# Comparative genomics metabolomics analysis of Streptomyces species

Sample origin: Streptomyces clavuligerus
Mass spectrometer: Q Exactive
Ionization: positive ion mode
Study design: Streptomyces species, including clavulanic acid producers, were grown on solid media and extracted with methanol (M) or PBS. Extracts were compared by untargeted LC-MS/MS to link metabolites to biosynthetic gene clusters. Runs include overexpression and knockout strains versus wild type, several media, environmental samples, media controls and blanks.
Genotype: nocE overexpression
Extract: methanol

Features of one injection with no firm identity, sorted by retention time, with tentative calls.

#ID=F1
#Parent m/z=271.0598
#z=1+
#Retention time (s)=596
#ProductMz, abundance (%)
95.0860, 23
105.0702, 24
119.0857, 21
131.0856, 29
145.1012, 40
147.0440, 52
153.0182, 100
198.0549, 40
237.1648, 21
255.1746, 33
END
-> Tentative composition C15H11O5+.

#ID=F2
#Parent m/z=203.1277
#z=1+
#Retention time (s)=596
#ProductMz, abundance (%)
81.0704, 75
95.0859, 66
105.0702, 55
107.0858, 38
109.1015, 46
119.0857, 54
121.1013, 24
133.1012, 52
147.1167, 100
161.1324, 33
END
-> Ion C10H19O4+, likely [M+H]+ of C10H18O4; structure open.
Peaks:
  121.1013: C9H13+ (CH6O4 lost)
  119.0857: C9H11+ (CH8O4 lost)
  109.1015: C8H13+ (C2H6O4 lost)
  107.0858: C8H11+ (C2H8O4 lost)
  105.0702: C8H9+ (C2H10O4 lost)
  95.0859: C7H11+
  81.0704: C6H9+

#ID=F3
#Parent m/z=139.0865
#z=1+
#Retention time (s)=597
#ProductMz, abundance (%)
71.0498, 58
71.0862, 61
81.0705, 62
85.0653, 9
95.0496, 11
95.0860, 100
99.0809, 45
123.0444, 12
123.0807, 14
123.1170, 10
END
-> Tentative composition C7H11N2O+.
Peaks:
  99.0809: C6H11O+ (CN2 lost)
  95.0496: C6H7O+ (CH4N2 lost)
  85.0653: C5H9O+ (C2H2N2 lost)
  81.0705: C6H9+ (CH2N2O lost)
  71.0862: C5H11+ (C2N2O lost)
  71.0498: C4H7O+ (C3H4N2 lost)

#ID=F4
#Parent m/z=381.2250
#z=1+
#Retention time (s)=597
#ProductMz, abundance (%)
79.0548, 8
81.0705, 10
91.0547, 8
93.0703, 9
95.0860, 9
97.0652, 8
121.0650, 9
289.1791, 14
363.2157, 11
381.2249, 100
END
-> Precursor loses H2O to 363.2157. Low-mass fragments fit 121.0650 C8H9O+, 97.0652 C6H9O+, 95.0860 C7H11+, 93.0703 C7H9+, 91.0547 C7H7+, 81.0705 C6H9+, 79.0548 C6H7+.

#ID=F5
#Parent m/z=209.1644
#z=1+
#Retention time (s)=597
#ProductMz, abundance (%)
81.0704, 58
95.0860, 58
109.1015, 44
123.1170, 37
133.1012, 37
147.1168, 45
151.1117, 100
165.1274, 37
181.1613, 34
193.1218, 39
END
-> Ion C12H21N2O+, likely [M+H]+ of C12H20N2O; structure open. This scan alone may not settle the call.
Peaks:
  165.1274: C11H17O+ (CH4N2 lost)
  151.1117: C10H15O+ (C2H6N2 lost)
  147.1168: C11H15+ (CH6N2O lost)
  133.1012: C10H13+ (C2H8N2O lost)
  123.1170: C9H15+ (C3H6N2O lost)
  109.1015: C8H13+
  95.0860: C7H11+
  81.0704: C6H9+
Structure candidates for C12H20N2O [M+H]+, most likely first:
  [4-[butyl(methyl)amino]-6-methyl-3-pyridinyl]methanol, CCCCN(C)c1cc(C)ncc1CO (8%)
  Cc1cc(N(C)CC(C)C)c(CO)cn1 (8%)
  not listed (84%)

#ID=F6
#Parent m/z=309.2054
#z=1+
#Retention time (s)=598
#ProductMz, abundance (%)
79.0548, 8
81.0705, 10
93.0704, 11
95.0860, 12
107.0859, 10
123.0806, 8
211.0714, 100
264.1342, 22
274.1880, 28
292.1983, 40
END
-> Composition C18H29O4+; not identified further. This scan alone may not settle the call. Some main peaks are unassigned, so the spectrum may be mixed.

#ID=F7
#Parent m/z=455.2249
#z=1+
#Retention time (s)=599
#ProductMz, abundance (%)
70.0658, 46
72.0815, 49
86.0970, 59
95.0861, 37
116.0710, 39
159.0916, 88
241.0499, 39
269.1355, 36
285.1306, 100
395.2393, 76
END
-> Tentative formulas, best first: C19H31N6O7+ 0.10. Low-mass fragments fit 159.0916 C10H11N2+, 116.0710 C5H10NO2+, 95.0861 C7H11+, 86.0970 C5H12N+, 72.0815 C4H10N+, 70.0658 C4H8N+.

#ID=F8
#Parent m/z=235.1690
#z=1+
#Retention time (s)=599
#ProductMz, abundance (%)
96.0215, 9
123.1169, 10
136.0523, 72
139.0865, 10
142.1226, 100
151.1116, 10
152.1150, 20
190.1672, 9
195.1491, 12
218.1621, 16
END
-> Ion C15H23O2+, likely [M+H]+ of C15H22O2; structure open. Some main peaks are unassigned, so the spectrum may be mixed.

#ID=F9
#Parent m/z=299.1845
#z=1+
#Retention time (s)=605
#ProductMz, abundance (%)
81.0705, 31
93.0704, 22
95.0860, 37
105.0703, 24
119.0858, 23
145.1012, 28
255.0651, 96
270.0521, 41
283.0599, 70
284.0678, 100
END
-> Tentative composition C16H27O5+. This scan alone may not settle the call.
Peaks:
  145.1012: C11H13+
  119.0858: C9H11+
  105.0703: C8H9+
  95.0860: C7H11+
  93.0704: C7H9+
  81.0705: C6H9+
Structure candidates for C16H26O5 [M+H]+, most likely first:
  Artemether, COC1OC2OC3(C)CCC4C(C)CCC(C1C)C24OO3 (25%)
  not listed (75%)

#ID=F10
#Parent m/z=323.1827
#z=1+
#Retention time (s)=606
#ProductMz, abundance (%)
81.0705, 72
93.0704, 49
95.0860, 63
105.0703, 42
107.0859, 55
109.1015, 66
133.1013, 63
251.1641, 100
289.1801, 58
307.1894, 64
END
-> Tentative composition C16H28NaO5+. Another ion of the same compound would help confirm this.
Peaks:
  251.1641: C15H23O3+ (CH5NaO2 lost)
  133.1013: C10H13+
  109.1015: C8H13+
  107.0859: C8H11+
  105.0703: C8H9+
  95.0860: C7H11+
  93.0704: C7H9+
  81.0705: C6H9+

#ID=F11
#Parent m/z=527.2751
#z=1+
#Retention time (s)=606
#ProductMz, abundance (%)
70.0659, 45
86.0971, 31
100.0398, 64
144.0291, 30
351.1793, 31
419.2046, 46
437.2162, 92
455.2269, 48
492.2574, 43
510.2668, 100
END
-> Tentative composition C29H39N2O7+.
Peaks:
  144.0291: C5H6NO4+
  100.0398: C4H6NO2+
  86.0971: C5H12N+
  70.0659: C4H8N+

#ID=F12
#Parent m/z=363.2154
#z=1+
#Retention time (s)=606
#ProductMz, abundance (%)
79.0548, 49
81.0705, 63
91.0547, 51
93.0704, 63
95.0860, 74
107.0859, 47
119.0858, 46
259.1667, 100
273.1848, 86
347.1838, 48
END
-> Tentative composition C21H31O5+.
Peaks:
  273.1848: C18H25O2+ (C3H6O3 lost)
  119.0858: C9H11+
  107.0859: C8H11+
  95.0860: C7H11+
  93.0704: C7H9+
  91.0547: C7H7+
  81.0705: C6H9+
  79.0548: C6H7+

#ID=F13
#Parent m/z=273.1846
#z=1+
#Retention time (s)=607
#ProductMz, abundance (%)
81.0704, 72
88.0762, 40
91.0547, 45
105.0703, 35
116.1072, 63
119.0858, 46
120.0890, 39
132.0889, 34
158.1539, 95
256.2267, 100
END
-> Low-mass fragments fit 119.0858 C9H11+, 105.0703 C8H9+, 91.0547 C7H7+, 81.0704 C6H9+.

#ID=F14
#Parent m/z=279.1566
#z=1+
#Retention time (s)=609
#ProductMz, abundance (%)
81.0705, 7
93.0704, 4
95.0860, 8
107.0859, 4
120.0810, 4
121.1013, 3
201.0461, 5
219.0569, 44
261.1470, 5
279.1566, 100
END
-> Precursor loses H2O to 261.1470. Low-mass fragments fit 121.1013 C9H13+, 120.0810 C8H10N+, 107.0859 C8H11+, 95.0860 C7H11+, 93.0704 C7H9+, 81.0705 C6H9+.

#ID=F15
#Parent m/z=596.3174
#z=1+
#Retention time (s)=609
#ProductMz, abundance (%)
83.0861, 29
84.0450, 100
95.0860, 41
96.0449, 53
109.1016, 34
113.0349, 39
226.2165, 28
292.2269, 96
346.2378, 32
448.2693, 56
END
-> Tentative formulas, best first: C29H46N3O10+ 0.33. Low-mass fragments fit 113.0349 C4H5N2O2+, 109.1016 C8H13+, 96.0449 C5H6NO+, 95.0860 C7H11+, 84.0450 C4H6NO+, 83.0861 C6H11+.
